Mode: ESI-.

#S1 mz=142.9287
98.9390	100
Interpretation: Likely inorganic or metal-containing ion. A better scan would help confirm this. (p = 0.78). Eluted at 7.2 min. Energy setting: 30.

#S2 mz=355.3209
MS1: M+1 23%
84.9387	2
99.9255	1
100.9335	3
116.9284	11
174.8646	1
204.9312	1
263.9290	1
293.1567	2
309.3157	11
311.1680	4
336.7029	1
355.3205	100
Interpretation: Composition C22H43O3-; not identified further. Eluted at 7.2 min. Energy setting: 30.

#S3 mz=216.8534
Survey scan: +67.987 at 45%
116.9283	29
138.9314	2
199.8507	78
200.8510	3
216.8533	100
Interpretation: Likely inorganic or metal-containing ion. (p = 0.80). Eluted at 7.2 min. Energy setting: 30.

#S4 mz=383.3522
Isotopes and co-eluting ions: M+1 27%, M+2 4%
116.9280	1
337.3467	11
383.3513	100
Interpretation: Composition C24H47O3-; not identified further. Class: Fatty Acyls. A better scan would help confirm this. (p = 0.98). Eluted at 7.3 min. Energy setting: 30.
Fragment ions: 383.3513: C24H47O3- precursor; 337.3467: C23H45O- loss of CH2O2

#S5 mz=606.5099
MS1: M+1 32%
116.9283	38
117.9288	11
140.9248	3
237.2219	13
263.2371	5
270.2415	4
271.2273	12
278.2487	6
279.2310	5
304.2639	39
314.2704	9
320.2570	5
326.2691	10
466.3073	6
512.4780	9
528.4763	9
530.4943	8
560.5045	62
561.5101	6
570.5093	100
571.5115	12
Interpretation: Composition C37H68NO5-; not identified further. Eluted at 7.2 min. Energy setting: 30.

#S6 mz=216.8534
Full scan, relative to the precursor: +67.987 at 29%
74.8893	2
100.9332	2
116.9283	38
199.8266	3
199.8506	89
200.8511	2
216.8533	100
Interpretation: Likely inorganic or metal-containing ion. (p = 0.80). Eluted at 7.1 min. Energy setting: 30.

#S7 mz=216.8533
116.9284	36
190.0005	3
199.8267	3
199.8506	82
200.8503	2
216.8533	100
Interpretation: Likely inorganic or metal-containing ion. (p = 0.80). Eluted at 7.3 min. Energy setting: 30.

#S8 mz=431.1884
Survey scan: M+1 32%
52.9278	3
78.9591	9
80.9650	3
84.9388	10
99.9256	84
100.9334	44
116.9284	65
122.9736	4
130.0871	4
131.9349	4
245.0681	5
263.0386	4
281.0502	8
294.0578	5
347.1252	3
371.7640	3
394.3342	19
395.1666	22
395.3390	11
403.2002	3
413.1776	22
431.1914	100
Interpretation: Neutral losses: H2O to 413.1776, 2 H2O to 395.1666. Eluted at 7.3 min. Energy setting: 30.

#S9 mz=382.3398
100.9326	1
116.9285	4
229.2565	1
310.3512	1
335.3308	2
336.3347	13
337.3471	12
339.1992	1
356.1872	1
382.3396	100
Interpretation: Composition C24H45O3-; not identified further. What was isolated is the M+1 isotope of that ion. Eluted at 7.3 min. Energy setting: 30.

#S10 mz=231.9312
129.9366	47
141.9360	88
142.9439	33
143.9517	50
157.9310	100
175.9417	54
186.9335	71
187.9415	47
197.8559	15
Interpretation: Likely inorganic or metal-containing ion. (p = 0.80). Eluted at 7.2 min. Energy setting: 30.

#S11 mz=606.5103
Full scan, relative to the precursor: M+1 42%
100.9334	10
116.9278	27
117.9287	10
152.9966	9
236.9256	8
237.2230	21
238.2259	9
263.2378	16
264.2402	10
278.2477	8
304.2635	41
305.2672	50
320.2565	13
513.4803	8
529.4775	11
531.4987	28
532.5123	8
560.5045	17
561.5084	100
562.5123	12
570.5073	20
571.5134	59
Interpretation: Tentative composition C37H68NO5-. Eluted at 7.2 min. Energy setting: 30.

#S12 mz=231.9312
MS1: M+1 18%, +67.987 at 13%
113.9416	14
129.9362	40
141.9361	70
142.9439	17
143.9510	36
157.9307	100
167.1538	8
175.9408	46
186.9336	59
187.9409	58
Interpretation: Likely inorganic or metal-containing ion. (p = 0.80). Eluted at 7.3 min. Energy setting: 30.

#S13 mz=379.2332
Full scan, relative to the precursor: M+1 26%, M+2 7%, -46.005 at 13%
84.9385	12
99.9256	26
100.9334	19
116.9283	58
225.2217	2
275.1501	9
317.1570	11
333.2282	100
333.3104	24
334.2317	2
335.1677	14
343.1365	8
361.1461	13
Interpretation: Tentative composition C18H35O8-. Another ion of the same compound would help confirm this. Eluted at 7.2 min. Energy setting: 30.

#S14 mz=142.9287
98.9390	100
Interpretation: Likely inorganic or metal-containing ion. A better scan would help confirm this. (p = 0.75). Eluted at 7.2 min. Energy setting: 30.

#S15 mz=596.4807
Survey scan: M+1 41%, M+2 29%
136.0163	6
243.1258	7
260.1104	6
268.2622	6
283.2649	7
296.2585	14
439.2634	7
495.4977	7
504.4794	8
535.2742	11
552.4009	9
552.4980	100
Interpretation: Formula candidates: C35H67NO4P- (score 0.09, explains 46%). Eluted at 7.3 min. Energy setting: 30.

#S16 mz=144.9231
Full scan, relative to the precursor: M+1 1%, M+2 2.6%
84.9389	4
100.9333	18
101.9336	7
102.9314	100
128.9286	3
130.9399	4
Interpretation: Likely inorganic or metal-containing ion. (p = 0.80). Eluted at 7.3 min. Energy setting: 30.

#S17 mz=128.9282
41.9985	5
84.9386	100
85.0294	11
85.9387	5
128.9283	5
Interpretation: Likely inorganic or metal-containing ion. (p = 0.80). Eluted at 7.3 min. Energy setting: 30.

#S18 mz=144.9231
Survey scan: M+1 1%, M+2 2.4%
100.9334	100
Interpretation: Likely inorganic or metal-containing ion. A better scan would help confirm this. (p = 0.78). Eluted at 7.2 min. Energy setting: 30.

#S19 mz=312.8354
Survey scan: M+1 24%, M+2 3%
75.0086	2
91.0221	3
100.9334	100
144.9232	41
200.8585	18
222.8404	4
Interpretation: Likely inorganic or metal-containing ion. (p = 0.80). Eluted at 7.1 min. Energy setting: 30.

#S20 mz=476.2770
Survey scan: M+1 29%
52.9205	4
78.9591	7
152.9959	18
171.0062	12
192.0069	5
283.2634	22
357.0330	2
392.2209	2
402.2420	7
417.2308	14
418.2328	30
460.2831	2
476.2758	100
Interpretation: Composition C23H43NO7P-; not identified further. Class: Glycerophospholipids. (p = 0.91). Eluted at 7.2 min. Energy setting: 30.
Fragment ions: 476.2758: C23H43NO7P- precursor; 392.2209: C18H35NO6P- loss of C5H8O; 283.2634: C18H35O2-; 192.0069: C5H7NO5P-; 171.0062: C3H8O6P-; 152.9959: C3H6O5P-; 78.9591: O3P-

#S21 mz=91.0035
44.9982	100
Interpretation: Composition C2H3O4-; not identified further. A better scan would help confirm this. (p = 0.93). Eluted at 7.2 min. Energy setting: 30.
Fragment ions: 44.9982: CHO2- loss of CH2O2

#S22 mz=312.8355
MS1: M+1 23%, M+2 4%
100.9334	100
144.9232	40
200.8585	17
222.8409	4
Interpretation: Likely inorganic or metal-containing ion. (p = 0.80). Eluted at 7.2 min. Energy setting: 30.

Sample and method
Organism: Mus musculus
Acquired on: Thermo Orbitrap Exploris 120
Study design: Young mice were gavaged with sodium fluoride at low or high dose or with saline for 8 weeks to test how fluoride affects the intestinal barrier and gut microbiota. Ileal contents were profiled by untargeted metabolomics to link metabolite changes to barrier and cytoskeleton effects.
Run details: treatment: saline control (gavage); material: ileal contents; dose: 0 mg/kg; strain: C57BL/6J; time: 8 weeks; extract: 80% methanol-water
Dataset: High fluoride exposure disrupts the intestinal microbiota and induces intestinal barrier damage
